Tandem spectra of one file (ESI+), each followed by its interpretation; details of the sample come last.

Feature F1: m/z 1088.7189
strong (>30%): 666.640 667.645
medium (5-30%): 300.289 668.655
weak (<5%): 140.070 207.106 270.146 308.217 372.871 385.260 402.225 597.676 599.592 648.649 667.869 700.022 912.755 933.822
Ion formula probably C54H107NO18P+. Class: Sphingolipids. Estimated probability 0.73. RT 447 s.
Peak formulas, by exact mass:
668.655 C42H86NO4+
666.640 C42H84NO4+
300.289 C18H38NO2+
Candidates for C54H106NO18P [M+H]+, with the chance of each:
MIPC t18:0/24:0, CCCCCCCCCCCCCCCCCCCCCCC(O)C(=O)NC(COP(=O)(O)OC1C(O)C(O)C(O)C(O)C1OC1OC(CO)C(O)C(O)C1O)C(O)C(O)CCCCCCCCCCCCCC 0.13
something else 0.87

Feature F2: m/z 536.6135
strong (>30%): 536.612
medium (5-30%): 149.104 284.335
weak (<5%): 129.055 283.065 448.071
Ion formula probably C37H78N+. This scan alone may not settle the call. RT 395 s.

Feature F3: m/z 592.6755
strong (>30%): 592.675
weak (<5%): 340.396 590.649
Ion formula probably C41H86N+. This scan alone may not settle the call. Estimated probability 0.78. RT 426 s.
Peak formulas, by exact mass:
592.675 precursor
340.396 C23H50N+
Candidates, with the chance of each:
butyl-methyl-dioctadecylazanium, CCCCCCCCCCCCCCCCCC[N+](C)(CCCC)CCCCCCCCCCCCCCCCCC as [M]+ 0.08
CCCCCCCCCCCCCCCC(C)(C)N(CCCCC)C(C)(C)CCCCCCCCCCCCCCC as [M+H]+ 0.03
something else 0.89

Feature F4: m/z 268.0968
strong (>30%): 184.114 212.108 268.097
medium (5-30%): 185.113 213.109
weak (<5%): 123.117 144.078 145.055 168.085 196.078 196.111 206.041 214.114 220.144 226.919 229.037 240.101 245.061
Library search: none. Formula candidates: C16H14NO3+ (38% of fragment height). Top candidate: [M+H]+ of C16H13NO3. If C16H14NO3+: main product ions: 212.108 C14H14NO+, 184.114 C13H14N+. RT 290 s.

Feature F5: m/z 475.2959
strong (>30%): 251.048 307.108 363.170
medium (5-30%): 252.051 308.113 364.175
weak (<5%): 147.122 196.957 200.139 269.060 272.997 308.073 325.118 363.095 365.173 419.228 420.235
Ion formula probably C28H44O4P+. This scan alone may not settle the call. RT 421 s.

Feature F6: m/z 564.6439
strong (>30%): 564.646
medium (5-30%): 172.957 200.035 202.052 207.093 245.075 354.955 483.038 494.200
Ion formula probably C39H82N+. This scan alone may not settle the call. RT 410 s.

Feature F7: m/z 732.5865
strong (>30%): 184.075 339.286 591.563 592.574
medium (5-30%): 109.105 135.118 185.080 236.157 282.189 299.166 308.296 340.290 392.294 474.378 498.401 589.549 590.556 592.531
Ion formula probably C41H83NO7P+. Estimated probability 0.58. RT 480 s.
Peak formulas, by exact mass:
592.531 C37H70NO4+
392.294 C20H43NO4P+
308.296 C20H38NO+
299.166 C19H23O3+
184.075 C5H15NO4P+
135.118 C10H15+

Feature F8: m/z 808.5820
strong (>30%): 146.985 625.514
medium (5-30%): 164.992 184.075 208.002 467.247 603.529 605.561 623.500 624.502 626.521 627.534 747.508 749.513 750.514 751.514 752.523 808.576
Probably PC 38:5, C46H82NO8P, as [M+H]+. Estimated probability 0.75. RT 474 s.
Peak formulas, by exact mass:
752.523 C42H75NO8P+
750.514 C42H73NO8P+
749.513 C43H74O8P+
627.534 C41H71O4+
623.500 C34H72O7P+
208.002 C5H7NO6P+
184.075 C5H15NO4P+
146.985 C4H4O4P+

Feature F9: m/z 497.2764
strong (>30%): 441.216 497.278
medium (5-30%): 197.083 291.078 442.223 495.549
The ion is C28H43NaO4P+. This ion alone may not settle the call. RT 423 s.

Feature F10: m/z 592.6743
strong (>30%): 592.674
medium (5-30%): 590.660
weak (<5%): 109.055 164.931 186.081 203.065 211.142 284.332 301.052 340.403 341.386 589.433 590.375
Ion formula probably C41H86N+. RT 443 s.

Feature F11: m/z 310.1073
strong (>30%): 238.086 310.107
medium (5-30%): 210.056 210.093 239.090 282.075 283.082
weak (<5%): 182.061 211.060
Ion formula probably C18H16NO4+. Estimated probability 0.58. RT 161 s.
Peak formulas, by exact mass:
310.107 precursor
238.086 C15H12NO2+
210.093 C14H12NO+
210.056 C13H8NO2+

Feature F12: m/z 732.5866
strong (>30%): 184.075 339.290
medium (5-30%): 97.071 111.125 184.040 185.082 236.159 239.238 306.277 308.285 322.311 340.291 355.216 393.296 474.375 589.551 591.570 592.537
Ion formula probably C41H83NO7P+. Class: Glycerophospholipids. Estimated probability 0.75. RT 448 s.
Peak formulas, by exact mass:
474.375 C26H53NO4P+
339.290 C21H39O3+
322.311 C21H40NO+
239.238 C16H31O+
185.082 C9H13O4+
184.075 C5H15NO4P+

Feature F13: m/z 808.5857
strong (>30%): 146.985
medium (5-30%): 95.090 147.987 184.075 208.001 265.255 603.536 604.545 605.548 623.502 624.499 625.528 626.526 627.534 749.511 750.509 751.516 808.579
The ion is C44H84NNaO8P+. Class: Glycerophospholipids. Estimated probability 0.95. RT 470 s.
Peak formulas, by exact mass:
808.579 precursor
750.509 C40H74NNaO8P+
749.511 C41H75NaO8P+
626.526 C35H74NNaO4P+
265.255 C18H33O+
146.985 C4H4O4P+

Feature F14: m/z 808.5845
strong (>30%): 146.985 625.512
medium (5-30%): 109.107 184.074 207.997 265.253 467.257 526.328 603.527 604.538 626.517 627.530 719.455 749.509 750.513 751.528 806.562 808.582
Probably PC 38:5, C46H82NO8P, as [M+H]+. Estimated probability 0.74. RT 478 s.
Peak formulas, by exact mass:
808.582 precursor
751.528 C43H76O8P+
750.513 C42H73NO8P+
526.328 C28H49NO6P+
467.257 C25H40O6P+
265.253 C18H33O+
184.074 C5H15NO4P+
146.985 C4H4O4P+

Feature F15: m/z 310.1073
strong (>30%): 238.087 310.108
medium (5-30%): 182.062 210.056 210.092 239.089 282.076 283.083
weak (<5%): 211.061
Ion formula probably C18H16NO4+. Estimated probability 0.58. RT 162 s.
Peak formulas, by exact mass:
310.108 precursor
282.076 C16H12NO4+
238.087 C15H12NO2+
210.092 C14H12NO+
210.056 C13H8NO2+
182.062 C12H8NO+

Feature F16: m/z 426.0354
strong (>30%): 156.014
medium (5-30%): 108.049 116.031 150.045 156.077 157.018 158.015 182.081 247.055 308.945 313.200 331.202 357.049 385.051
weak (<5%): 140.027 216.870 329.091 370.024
Ion C15H16N5O4S3+, likely [M+H]+ of C15H15N5O4S3; structure open. Class: Benzene and substituted derivatives. This scan alone may not settle the call. Estimated probability 0.93. RT 224 s.
Peak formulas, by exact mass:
247.055 C12H11N2O2S+
156.077 C6H10N3O2+
108.049 C3H10NOS+
Candidates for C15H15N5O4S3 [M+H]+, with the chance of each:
Cc1nnc(NS(=O)(=O)c2ccc(NS(=O)(=O)c3ccc(N)cc3)cc2)s1 (in silico) 0.20
something else 0.80

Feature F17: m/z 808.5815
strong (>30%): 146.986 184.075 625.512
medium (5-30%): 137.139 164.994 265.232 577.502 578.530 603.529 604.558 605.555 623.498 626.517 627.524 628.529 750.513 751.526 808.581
Probably PC 38:5, C46H82NO8P, as [M+H]+. Estimated probability 0.75. RT 451 s.
Peak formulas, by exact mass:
808.581 precursor
751.526 C43H76O8P+
750.513 C42H73NO8P+
605.555 C39H73O4+
146.986 C4H4O4P+

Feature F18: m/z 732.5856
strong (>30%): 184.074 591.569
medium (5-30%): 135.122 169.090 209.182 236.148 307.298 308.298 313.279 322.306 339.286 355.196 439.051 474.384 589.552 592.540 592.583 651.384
Ion formula probably C41H83NO7P+. Class: Glycerophospholipids. Estimated probability 0.75. RT 447 s.
Peak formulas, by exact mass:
313.279 C22H35N+•
308.298 C20H38NO+
184.074 C5H15NO4P+

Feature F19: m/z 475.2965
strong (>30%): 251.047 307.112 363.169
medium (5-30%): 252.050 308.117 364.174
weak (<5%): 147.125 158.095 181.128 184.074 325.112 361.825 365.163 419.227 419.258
Ion C28H44O4P+, likely [M+H]+ of C28H43O4P; structure open. Class: Organic phosphoric acids and derivatives. Estimated probability 0.89. RT 420 s.
Peak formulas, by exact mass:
307.112 C16H20O4P+
251.047 C12H12O4P+
Candidates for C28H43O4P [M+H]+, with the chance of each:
bis(2,4-ditert-butylphenyl) hydrogen phosphate, CC(C)(C)c1ccc(OP(=O)(O)Oc2ccc(C(C)(C)C)cc2C(C)(C)C)c(C(C)(C)C)c1 0.30
bis(2,6-ditert-butylphenyl) hydrogen phosphate, CC(C)(C)c1cccc(C(C)(C)C)c1OP(=O)(O)Oc1c(C(C)(C)C)cccc1C(C)(C)C 0.07
CC(C)(C)CC(C)(C)c1ccc(OP(=O)(O)Oc2ccc(C(C)(C)CC(C)(C)C)cc2)cc1 0.04
bis(3,5-ditert-butylphenyl) hydrogen phosphate, CC(C)(C)c1cc(OP(=O)(O)Oc2cc(C(C)(C)C)cc(C(C)(C)C)c2)cc(C(C)(C)C)c1 0.03
something else 0.56

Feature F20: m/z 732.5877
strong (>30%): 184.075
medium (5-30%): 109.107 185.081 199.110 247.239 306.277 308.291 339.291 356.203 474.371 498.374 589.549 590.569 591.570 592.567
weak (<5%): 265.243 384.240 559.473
Ion formula probably C41H83NO7P+. Class: Glycerophospholipids. Estimated probability 0.78. RT 479 s.
Peak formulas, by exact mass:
592.567 C38H74NO3+
591.570 C39H75O3+
590.569 C35H77NO3P+
474.371 C26H53NO4P+
339.291 C21H39O3+
199.110 C7H20O4P+

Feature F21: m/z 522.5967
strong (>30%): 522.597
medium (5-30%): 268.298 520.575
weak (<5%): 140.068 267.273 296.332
Ion formula probably C36H76N+. RT 465 s.

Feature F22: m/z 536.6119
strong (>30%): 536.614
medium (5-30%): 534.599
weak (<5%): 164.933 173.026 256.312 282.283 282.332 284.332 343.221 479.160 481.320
Ion formula probably C37H78N+. RT 402 s.

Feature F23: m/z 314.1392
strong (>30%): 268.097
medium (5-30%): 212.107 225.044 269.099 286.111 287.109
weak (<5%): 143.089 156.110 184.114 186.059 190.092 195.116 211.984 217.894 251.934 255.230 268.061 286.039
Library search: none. Formula candidates: C18H20NO4+ (48% of fragment height). If C18H20NO4+: main product ions: 286.111 C16H16NO4+, 268.097 C16H14NO3+, 212.107 C14H14NO+, 184.114 C13H14N+. Neutral losses: C2H4 to 286.111. RT 343 s.

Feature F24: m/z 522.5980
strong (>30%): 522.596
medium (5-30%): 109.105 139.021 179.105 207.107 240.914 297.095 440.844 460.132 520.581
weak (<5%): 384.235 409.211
Ion formula probably C36H76N+. This scan alone may not settle the call. RT 450 s.

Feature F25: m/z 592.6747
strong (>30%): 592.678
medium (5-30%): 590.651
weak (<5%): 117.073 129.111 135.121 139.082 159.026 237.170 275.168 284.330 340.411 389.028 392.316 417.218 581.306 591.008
Ion formula probably C41H86N+. This scan alone may not settle the call. RT 425 s.

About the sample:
Acquired on: maXis
Run type: pooled QC
Study: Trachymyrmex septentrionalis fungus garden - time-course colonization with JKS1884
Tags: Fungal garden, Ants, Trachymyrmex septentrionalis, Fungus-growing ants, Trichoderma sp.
